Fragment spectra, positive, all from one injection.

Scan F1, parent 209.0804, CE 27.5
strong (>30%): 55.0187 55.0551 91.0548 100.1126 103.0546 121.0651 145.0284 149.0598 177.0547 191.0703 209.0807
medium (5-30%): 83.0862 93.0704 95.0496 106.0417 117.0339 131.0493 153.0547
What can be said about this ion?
Likely Sinapaldehyde, COc1cc(C=CC=O)cc(OC)c1O (C11H12O4, [M+H]+). Likely class: Phenols. Confidence 0.82.
Candidates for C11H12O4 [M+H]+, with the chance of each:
Sinapaldehyde, COc1cc(C=CC=O)cc(OC)c1O, p=0.82
other, p=0.18
Annotated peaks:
209.0807 C11H13O4+ precursor
191.0703 C11H11O3+ loss of H2O
177.0547 C10H9O3+ feruloyl acylium
153.0547 C8H9O3+ (piece *c1cc(OC)c(O)c(OC)c1)
149.0598 C9H9O2+ loss of C2H4O2
145.0284 C9H5O2+ loss of C2H8O2
131.0493 C9H7O+ loss of C2H6O3
121.0651 C8H9O+ loss of C3H4O3
117.0339 C8H5O+ loss of C3H8O3
106.0417 C7H6O+•
103.0546 C8H7+ loss of C3H6O4
95.0496 C6H7O+ loss of C5H6O3
93.0704 C7H9+ loss of C4H4O4
91.0548 C7H7+ benzyl/tropylium
55.0551 C4H7+ loss of C7H6O4
55.0187 C3H3O+ loss of C8H10O3

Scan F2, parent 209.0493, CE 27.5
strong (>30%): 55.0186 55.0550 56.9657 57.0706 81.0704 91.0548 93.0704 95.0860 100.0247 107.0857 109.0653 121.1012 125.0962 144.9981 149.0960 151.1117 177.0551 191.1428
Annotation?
By mass alone: 93.0704 C7H9+, 91.0548 C7H7+, 81.0704 C6H9+. Possible markers: 91.0548 (benzyl or tropylium). No formula scored well. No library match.

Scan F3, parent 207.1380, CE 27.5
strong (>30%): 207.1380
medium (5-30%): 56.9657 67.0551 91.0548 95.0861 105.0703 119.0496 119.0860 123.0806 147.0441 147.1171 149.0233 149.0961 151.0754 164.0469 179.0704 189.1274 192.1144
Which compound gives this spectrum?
Likely formula C13H18O2 ([M+H]+, ion C13H19O2+). Confidence 0.80.
Annotated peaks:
207.1380 C13H19O2+ precursor
192.1144 C12H16O2+•
189.1274 C13H17O+ loss of H2O
151.0754 C9H11O2+ loss of C4H8
149.0961 C10H13O+ loss of C3H6O
147.1171 C11H15+ loss of C2H4O2
123.0806 C8H11O+ loss of C5H8O
119.0860 C9H11+ loss of C4H8O2
119.0496 C8H7O+ loss of C5H12O
105.0703 C8H9+ loss of C5H10O2
95.0861 C7H11+ loss of C6H8O2
91.0548 C7H7+ loss of C6H12O2
67.0551 C5H7+ loss of C8H12O2

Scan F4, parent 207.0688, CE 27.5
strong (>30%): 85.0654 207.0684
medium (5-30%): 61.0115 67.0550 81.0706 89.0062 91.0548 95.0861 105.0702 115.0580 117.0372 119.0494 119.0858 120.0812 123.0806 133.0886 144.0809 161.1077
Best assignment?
Losses from the precursor: C6H10O4 to 61.0115. By mass alone: 144.0809 C10H10N+, 120.0812 C8H10N+, 119.0858 C9H11+, 105.0702 C8H9+, 95.0861 C7H11+, 91.0548 C7H7+, 85.0654 C5H9O+. Possible markers: 91.0548 (benzyl or tropylium). Formula candidates: C8H15O4S+ (51% of fragment height). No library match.

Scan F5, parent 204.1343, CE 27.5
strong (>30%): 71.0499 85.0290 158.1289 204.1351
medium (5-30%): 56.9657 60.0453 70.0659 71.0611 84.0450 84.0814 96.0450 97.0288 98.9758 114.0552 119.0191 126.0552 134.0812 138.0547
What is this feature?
Likely formula C8H17N3O3 ([M+H]+, ion C8H18N3O3+). Confidence 0.81.
Annotated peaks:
204.1351 C8H18N3O3+ precursor
158.1289 C7H16N3O+ loss of CH2O2
134.0812 C5H12NO3+ loss of C3H6N2
126.0552 C6H8NO2+ loss of C2H10N2O
114.0552 C5H8NO2+ loss of C3H10N2O
97.0288 C5H5O2+ loss of C3H13N3O
96.0450 C5H6NO+ loss of C3H12N2O2
85.0290 C4H5O2+ loss of C4H13N3O
84.0814 C5H10N+ loss of C3H8N2O3
84.0450 C4H6NO+ loss of C4H12N2O2
71.0611 C3H7N2+ loss of C5H11NO3
71.0499 C4H7O+ loss of C4H11N3O2
70.0659 C4H8N+ loss of C4H10N2O3
60.0453 C2H6NO+ loss of C6H12N2O2

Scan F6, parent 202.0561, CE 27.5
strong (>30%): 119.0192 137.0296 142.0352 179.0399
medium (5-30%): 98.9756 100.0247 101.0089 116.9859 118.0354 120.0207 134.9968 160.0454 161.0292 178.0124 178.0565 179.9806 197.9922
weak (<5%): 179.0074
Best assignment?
Losses from the precursor: C2H2O to 160.0454, C2H4O2 to 142.0352. No formula scored well. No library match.

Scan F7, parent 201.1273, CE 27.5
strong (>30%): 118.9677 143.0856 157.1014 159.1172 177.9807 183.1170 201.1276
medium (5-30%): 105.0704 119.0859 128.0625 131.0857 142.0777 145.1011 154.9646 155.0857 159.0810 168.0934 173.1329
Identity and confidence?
The ion is C14H17O+. Confidence 1.00.
Annotated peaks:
201.1276 C14H17O+ precursor
183.1170 C14H15+ loss of H2O
173.1329 C13H17+ loss of CO
168.0934 C13H12+•
159.1172 C12H15+ loss of C2H2O
159.0810 C11H11O+ loss of C3H6
157.1014 C12H13+ loss of C2H4O
155.0857 C12H11+ loss of C2H6O
145.1011 C11H13+ loss of C3H4O
143.0856 C11H11+ loss of C3H6O
142.0777 C11H10+•
131.0857 C10H11+ loss of C4H6O
128.0625 C10H8+•
119.0859 C9H11+ loss of C5H6O
105.0704 C8H9+ loss of C6H8O

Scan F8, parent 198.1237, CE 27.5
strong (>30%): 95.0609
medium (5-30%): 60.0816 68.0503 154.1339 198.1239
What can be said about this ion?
Likely Hercynine, C[N+](C)(C)C(Cc1cnc[nH]1)C(=O)[O-] (C9H15N3O2, [M+H]+). Likely class: Carboxylic acids and derivatives. Confidence 0.71.
Candidates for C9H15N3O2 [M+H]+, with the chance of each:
Hercynine, C[N+](C)(C)C(Cc1cnc[nH]1)C(=O)[O-], p=0.71
other, p=0.29
Annotated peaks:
198.1239 C9H16N3O2+ precursor
154.1339 C8H16N3+ loss of CO2
95.0609 C5H7N2+ loss of C4H9NO2
68.0503 C4H6N+ loss of C5H10N2O2
60.0816 C3H10N+ protonated trimethylamine

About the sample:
Study organism: Taraxacum mongolicum
Mass spectrometer: Q Exactive
Data set: Reference metabolome of Taraxacum mongolicum, several tissues, redundant spectra removed
